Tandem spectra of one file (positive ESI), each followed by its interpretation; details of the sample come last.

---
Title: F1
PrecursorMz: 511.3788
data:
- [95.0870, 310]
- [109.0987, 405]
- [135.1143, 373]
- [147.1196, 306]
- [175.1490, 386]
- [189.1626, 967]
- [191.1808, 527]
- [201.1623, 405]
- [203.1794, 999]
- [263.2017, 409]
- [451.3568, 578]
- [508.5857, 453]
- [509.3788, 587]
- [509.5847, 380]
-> Ion formula C33H51O4+; adduct and structure open. Retention 475 s.

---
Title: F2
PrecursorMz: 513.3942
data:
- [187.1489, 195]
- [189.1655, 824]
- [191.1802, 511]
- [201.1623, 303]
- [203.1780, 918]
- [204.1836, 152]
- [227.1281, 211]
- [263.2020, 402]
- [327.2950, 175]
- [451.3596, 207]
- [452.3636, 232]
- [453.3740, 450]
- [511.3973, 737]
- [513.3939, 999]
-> Ion formula C33H53O4+; adduct and structure open. This scan alone may not settle the call. Retention 476 s.

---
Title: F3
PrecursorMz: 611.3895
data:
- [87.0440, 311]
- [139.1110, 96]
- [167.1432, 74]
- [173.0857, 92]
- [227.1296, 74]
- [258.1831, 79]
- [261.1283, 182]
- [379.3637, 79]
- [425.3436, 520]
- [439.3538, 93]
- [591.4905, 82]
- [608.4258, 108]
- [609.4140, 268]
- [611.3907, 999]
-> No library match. No formula scored well. Fragments with one fitting formula: 167.1432 C11H19O+, 87.0440 C4H7O2+. Retention 478 s.

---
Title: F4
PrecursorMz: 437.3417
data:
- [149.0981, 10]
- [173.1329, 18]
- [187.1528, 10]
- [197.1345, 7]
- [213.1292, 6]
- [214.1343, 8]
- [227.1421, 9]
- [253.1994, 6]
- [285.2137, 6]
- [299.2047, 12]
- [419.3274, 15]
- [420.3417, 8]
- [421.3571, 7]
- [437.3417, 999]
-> Best ion formula, uncertain: C30H45O2+. Retention 479 s.

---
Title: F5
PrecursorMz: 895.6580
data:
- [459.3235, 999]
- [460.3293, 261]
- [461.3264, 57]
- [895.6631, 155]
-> Best ion formula, uncertain: C60H88NaO4+. Retention 479 s.
Peak assignments: 459.3235: C30H44NaO2+; 895.6631: precursor

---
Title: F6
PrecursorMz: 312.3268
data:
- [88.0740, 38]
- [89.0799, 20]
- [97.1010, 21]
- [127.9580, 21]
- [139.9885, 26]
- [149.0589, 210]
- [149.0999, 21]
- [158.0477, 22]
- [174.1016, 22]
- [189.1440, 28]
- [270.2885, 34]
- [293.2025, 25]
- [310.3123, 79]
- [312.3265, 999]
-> Ion formula C20H42NO+; adduct and structure open. This scan alone may not settle the call. Retention 480 s.

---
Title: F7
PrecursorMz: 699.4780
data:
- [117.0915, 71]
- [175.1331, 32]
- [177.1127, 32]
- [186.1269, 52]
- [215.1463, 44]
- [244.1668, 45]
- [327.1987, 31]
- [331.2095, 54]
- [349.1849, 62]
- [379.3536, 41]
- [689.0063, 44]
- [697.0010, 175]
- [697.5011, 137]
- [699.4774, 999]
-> Best ion formula, uncertain: C40H68NaO8+. This ion alone may not settle the call. Retention 481 s.

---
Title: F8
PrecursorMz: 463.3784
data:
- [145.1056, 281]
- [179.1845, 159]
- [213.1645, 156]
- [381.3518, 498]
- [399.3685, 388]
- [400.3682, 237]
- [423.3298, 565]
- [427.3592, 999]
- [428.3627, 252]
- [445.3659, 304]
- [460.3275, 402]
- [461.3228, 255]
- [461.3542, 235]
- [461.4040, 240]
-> Ion formula C29H51O4+; adduct and structure open. Much of the strong signal is not assigned to this ion. Retention 482 s.

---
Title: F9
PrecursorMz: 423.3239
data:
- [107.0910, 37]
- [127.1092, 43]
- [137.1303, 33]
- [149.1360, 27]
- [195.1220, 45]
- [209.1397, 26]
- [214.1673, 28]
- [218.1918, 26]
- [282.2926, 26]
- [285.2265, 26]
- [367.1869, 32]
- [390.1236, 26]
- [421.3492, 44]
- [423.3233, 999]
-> Ion formula C27H44NaO2+; adduct and structure open. This ion alone may not settle the call. Retention 482 s.

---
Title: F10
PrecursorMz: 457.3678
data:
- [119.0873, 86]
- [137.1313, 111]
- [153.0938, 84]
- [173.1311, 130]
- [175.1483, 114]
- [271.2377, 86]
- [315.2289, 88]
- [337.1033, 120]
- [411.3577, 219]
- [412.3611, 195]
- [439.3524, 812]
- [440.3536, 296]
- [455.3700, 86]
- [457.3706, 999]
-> Ion formula C30H49O3+; adduct and structure open. Retention 483 s.

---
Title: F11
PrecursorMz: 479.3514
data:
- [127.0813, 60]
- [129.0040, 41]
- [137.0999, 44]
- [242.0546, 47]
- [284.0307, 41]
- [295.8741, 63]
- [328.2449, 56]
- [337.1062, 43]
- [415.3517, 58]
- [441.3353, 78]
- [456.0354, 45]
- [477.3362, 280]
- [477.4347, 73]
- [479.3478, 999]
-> Best ion formula, uncertain: C30H48NaO3+. This scan alone may not settle the call. Retention 483 s.

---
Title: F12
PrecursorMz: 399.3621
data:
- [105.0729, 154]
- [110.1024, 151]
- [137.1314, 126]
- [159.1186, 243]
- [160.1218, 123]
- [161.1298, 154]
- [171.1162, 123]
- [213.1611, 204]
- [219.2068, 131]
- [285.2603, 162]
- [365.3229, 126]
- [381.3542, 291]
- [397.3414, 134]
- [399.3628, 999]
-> Best ion formula, uncertain: C28H47O+. Retention 485 s.

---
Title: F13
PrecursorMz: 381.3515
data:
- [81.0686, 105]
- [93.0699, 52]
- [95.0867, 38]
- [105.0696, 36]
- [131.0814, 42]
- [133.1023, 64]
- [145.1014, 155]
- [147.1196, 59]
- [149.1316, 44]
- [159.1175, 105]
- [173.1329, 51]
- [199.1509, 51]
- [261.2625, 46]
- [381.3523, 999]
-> Best ion formula, uncertain: C28H45+. This scan alone may not settle the call. Retention 487 s.

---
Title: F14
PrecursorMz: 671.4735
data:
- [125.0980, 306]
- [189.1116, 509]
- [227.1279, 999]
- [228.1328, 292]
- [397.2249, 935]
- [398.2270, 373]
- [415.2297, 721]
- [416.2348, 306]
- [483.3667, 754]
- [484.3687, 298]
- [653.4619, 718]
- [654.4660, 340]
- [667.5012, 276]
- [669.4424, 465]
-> Ion formula C37H67O10+; adduct and structure open. This scan alone may not settle the call. Retention 487 s.

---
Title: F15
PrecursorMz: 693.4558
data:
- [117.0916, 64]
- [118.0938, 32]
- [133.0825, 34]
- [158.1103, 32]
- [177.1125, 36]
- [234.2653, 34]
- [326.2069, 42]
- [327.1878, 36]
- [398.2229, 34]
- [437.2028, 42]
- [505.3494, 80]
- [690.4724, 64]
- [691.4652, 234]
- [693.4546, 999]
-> Ion formula C37H66NaO10+; adduct and structure open. This scan alone may not settle the call. Retention 488 s.

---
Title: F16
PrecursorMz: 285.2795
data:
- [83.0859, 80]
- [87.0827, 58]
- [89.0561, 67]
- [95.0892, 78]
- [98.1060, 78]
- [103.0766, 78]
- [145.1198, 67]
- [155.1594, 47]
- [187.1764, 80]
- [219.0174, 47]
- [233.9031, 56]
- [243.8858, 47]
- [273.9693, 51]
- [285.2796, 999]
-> Ion formula C18H37O2+; adduct and structure open. Retention 488 s.

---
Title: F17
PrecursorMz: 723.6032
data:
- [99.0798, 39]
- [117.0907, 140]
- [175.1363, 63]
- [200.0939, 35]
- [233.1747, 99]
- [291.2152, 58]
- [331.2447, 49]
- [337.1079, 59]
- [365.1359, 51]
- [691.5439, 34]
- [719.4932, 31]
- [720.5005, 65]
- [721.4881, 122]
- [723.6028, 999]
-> Best ion formula, uncertain: C44H80N2NaO4+. This ion alone may not settle the call. Retention 489 s.

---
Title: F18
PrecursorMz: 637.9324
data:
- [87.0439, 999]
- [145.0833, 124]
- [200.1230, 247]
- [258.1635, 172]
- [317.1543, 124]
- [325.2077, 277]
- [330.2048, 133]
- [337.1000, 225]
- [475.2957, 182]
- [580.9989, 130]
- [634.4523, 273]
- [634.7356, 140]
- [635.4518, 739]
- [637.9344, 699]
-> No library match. No formula scored well. Fragments with one fitting formula: 87.0439 C4H7O2+. Retention 489 s.

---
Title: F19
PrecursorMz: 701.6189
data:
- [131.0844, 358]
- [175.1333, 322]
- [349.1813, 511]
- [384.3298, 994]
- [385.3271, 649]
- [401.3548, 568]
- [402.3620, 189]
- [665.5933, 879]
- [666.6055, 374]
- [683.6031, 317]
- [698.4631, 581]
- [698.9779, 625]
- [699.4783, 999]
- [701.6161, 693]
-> Likely formula C44H80N2O4 ([M+H]+, ion C44H81N2O4+). Retention 489 s.

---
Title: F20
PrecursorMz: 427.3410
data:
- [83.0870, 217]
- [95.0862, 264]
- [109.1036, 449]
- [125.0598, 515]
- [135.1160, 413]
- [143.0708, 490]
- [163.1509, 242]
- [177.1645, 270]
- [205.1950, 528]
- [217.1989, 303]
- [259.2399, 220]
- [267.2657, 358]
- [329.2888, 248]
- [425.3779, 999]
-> Best ion formula, uncertain: C25H47O5+. This scan alone may not settle the call. Retention 490 s.

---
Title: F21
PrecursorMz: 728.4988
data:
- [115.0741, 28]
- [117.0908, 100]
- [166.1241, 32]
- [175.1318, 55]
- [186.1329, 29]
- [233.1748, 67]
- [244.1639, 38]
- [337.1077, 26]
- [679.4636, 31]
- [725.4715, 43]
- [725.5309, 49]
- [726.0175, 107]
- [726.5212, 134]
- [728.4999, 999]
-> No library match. No formula scored well. Fragments with one fitting formula: 117.0908 C6H13O2+. Retention 491 s.

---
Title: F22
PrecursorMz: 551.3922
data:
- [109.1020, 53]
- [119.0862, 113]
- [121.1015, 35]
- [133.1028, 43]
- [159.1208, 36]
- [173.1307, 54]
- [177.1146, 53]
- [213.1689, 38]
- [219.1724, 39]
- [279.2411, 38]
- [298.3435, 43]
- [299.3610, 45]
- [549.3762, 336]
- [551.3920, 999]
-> Best ion formula, uncertain: C30H56NaO7+. This scan alone may not settle the call. Retention 492 s.

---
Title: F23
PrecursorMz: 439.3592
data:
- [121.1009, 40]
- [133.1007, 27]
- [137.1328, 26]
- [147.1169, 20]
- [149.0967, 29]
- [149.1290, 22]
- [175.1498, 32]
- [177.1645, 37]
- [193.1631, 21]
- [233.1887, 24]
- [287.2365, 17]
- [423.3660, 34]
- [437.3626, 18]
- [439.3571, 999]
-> Best ion formula, uncertain: C30H47O2+. This scan alone may not settle the call. Retention 493 s.

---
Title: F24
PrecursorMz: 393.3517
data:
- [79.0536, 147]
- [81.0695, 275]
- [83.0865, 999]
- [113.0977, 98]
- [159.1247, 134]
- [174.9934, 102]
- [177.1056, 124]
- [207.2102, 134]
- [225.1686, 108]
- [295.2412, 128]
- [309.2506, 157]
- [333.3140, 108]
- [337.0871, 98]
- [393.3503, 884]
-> Best ion formula, uncertain: C29H45+. This scan alone may not settle the call. Retention 493 s.
Peak assignments: 79.0536: C6H7+; 81.0695: C6H9+; 83.0865: C6H11+; 207.2102: C15H27+; 295.2412: C22H31+ (C7H14 lost); 393.3503: precursor

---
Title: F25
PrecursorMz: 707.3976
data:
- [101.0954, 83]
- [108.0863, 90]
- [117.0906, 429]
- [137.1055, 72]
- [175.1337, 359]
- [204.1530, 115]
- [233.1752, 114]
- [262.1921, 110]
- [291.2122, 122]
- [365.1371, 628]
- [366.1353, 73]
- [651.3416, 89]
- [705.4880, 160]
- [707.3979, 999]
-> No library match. No formula scored well. Retention 494 s.

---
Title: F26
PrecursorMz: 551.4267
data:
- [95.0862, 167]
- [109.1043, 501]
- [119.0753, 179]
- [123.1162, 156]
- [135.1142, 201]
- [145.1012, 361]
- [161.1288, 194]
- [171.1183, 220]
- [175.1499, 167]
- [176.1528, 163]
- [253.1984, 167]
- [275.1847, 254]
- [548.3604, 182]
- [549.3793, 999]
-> Ion formula C40H55O+; adduct and structure open. This scan alone may not settle the call. Retention 494 s.

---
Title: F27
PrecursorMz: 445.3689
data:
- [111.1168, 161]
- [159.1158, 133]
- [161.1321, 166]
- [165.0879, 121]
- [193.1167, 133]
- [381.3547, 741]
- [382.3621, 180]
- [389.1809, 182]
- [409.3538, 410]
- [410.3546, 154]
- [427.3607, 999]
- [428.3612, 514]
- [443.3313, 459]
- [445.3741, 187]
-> Ion formula C29H49O3+; adduct and structure open. This scan alone may not settle the call. Retention 495 s.

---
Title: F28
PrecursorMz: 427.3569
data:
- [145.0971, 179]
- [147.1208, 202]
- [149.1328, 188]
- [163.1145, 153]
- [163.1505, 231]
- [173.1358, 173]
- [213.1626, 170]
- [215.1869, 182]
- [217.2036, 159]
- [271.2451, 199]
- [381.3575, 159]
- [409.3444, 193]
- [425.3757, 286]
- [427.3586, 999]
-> Best ion formula, uncertain: C29H47O2+. Retention 495 s.

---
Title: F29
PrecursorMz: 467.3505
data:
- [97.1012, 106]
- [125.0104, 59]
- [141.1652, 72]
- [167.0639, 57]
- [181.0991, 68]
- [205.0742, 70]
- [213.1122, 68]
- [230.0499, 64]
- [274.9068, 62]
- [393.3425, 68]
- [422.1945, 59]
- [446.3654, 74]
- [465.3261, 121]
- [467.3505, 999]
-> Best ion formula, uncertain: C29H48NaO3+. This ion alone may not settle the call. Retention 496 s.

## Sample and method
Source: Homo sapiens
MS platform: maXis
Preparation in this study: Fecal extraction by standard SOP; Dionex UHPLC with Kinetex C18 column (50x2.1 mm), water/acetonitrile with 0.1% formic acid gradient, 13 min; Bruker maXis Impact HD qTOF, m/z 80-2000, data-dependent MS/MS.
Material: feces
Study: Danone fermentation study
